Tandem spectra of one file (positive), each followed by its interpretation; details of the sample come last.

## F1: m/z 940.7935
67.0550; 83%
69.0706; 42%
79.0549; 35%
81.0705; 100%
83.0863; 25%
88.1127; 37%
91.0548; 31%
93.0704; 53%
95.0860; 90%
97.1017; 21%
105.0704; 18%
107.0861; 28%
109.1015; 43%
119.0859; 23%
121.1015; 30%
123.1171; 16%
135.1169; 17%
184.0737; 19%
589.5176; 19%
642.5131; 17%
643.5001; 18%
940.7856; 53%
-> By mass alone: 135.1169 C10H15+, 123.1171 C9H15+, 121.1015 C9H13+, 119.0859 C9H11+, 109.1015 C8H13+, 107.0861 C8H11+, 105.0704 C8H9+, 97.1017 C7H13+, 95.0860 C7H11+, 93.0704 C7H9+, 91.0548 C7H7+, 88.1127 C5H14N+, 83.0863 C6H11+, 81.0705 C6H9+, 79.0549 C6H7+, 69.0706 C5H9+, 67.0550 C5H7+. Commonly read as 91.0548 (benzyl or tropylium), though other structures fit. RT = 11.9 min

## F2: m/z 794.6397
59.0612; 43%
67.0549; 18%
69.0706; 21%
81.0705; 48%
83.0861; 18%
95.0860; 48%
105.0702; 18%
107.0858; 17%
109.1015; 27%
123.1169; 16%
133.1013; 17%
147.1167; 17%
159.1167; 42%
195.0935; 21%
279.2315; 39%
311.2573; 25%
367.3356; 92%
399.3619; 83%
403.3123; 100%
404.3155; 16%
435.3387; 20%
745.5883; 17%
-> By mass alone: 159.1167 C12H15+, 147.1167 C11H15+, 133.1013 C10H13+, 123.1169 C9H15+, 109.1015 C8H13+, 107.0858 C8H11+, 105.0702 C8H9+, 95.0860 C7H11+, 83.0861 C6H11+, 81.0705 C6H9+, 69.0706 C5H9+, 67.0549 C5H7+, 59.0612 C2H7N2+. RT = 11.9 min

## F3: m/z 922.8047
67.0549; 61% <C5H7+>
69.0706; 41% <C5H9+>
71.0863; 40% <C5H11+>
79.0549; 23% <C6H7+>
81.0705; 100% <C6H9+>
83.0862; 48% <C6H11+>
85.1018; 24% <C6H13+>
93.0704; 27% <C7H9+>
95.0860; 95% <C7H11+>
97.1016; 25% <C7H13+>
109.1015; 47% <C8H13+>
121.1014; 22% <C9H13+>
123.1170; 18% <C9H15+>
135.1169; 18% <C10H15+>
575.5027; 55% <C37H67O4+>
577.5184; 29% <C37H69O4+>
591.4982; 33% <C37H67O5+>
593.5133; 38% <C37H69O5+>
599.5042; 18%
617.5136; 81%
618.5161; 21%
855.7430; 18% <C55H99O6+>
-> C56H108NO8+; most likely C56H104O8 as [M+NH4]+. No structure assigned. RT = 11.9 min

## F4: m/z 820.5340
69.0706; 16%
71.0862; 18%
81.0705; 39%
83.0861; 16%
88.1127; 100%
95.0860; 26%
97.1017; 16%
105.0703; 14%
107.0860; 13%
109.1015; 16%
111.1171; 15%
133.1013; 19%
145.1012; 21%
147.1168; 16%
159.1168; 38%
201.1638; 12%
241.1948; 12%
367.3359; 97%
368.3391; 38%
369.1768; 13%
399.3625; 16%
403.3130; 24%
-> By mass alone: 159.1168 C12H15+, 147.1168 C11H15+, 145.1012 C11H13+, 133.1013 C10H13+, 111.1171 C8H15+, 109.1015 C8H13+, 107.0860 C8H11+, 105.0703 C8H9+, 97.1017 C7H13+, 95.0860 C7H11+, 88.1127 C5H14N+, 83.0861 C6H11+, 81.0705 C6H9+, 71.0862 C5H11+, 69.0706 C5H9+. RT = 11.9 min

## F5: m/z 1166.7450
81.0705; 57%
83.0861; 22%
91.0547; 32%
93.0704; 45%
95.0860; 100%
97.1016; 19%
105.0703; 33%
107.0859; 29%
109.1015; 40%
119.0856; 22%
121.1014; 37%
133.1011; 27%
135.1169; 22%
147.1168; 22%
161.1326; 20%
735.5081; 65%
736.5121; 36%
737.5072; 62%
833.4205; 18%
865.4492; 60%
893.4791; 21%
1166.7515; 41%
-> By mass alone: 161.1326 C12H17+, 147.1168 C11H15+, 135.1169 C10H15+, 133.1011 C10H13+, 121.1014 C9H13+, 119.0856 C9H11+, 109.1015 C8H13+, 107.0859 C8H11+, 105.0703 C8H9+, 97.1016 C7H13+, 95.0860 C7H11+, 93.0704 C7H9+, 91.0547 C7H7+, 83.0861 C6H11+, 81.0705 C6H9+. Commonly read as 91.0547 (benzyl or tropylium), though other structures fit. RT = 11.8 min

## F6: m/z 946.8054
67.0550; 80% <C5H7+>
69.0706; 42% <C5H9+>
79.0549; 31% <C6H7+>
81.0705; 100% <C6H9+>
83.0862; 38% <C6H11+>
88.1127; 26%
91.0548; 22% <C7H7+>
93.0704; 51% <C7H9+>
95.0860; 98% <C7H11+>
97.1016; 25% <C7H13+>
107.0860; 31% <C8H11+>
109.1015; 51% <C8H13+>
119.0856; 21% <C9H11+>
121.1013; 38% <C9H13+>
123.1169; 21% <C9H15+>
135.1168; 31% <C10H15+>
601.5189; 32% <C39H69O4+>
603.5342; 42% <C39H71O4+>
615.4980; 69% <C39H67O5+>
617.5138; 35% <C39H69O5+>
879.7429; 25% <C57H99O6+>
911.7618; 21%
-> Ion formula probably C58H108NO8+. RT = 11.8 min

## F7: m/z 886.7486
67.0550; 79% <C5H7+>
69.0706; 29% <C5H9+>
71.0862; 25% <C5H11+>
79.0549; 39% <C6H7+>
81.0705; 100% <C6H9+>
83.0861; 32% <C6H11+>
91.0548; 29% <C7H7+>
93.0704; 49% <C7H9+>
95.0860; 87% <C7H11+>
105.0703; 26% <C8H9+>
107.0859; 36% <C8H11+>
109.1015; 49% <C8H13+>
121.1013; 35% <C9H13+>
123.1169; 20% <C9H15+>
133.1014; 21% <C10H13+>
135.1171; 19% <C10H15+>
573.4857; 27% <C37H65O4+>
575.5035; 85% <C37H67O4+>
576.5071; 23%
589.4826; 50% <C37H65O5+>
613.4826; 94% <C39H65O5+>
614.4853; 27%
-> Ion formula probably C55H100NO7+. RT = 11.8 min

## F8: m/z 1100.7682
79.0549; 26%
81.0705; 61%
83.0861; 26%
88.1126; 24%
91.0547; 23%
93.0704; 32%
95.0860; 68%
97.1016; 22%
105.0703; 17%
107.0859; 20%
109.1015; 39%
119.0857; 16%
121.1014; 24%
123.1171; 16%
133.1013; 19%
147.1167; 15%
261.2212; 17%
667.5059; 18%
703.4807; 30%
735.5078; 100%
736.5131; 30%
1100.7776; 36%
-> By mass alone: 147.1167 C11H15+, 133.1013 C10H13+, 123.1171 C9H15+, 121.1014 C9H13+, 119.0857 C9H11+, 109.1015 C8H13+, 107.0859 C8H11+, 105.0703 C8H9+, 97.1016 C7H13+, 95.0860 C7H11+, 93.0704 C7H9+, 91.0547 C7H7+, 88.1126 C5H14N+, 83.0861 C6H11+, 81.0705 C6H9+, 79.0549 C6H7+. Commonly read as 91.0547 (benzyl or tropylium), though other structures fit. RT = 11.8 min

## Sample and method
Organism or sample type: Homo sapiens
Extract: chloroform/methanol (2:1)
Material: plasma
Dataset: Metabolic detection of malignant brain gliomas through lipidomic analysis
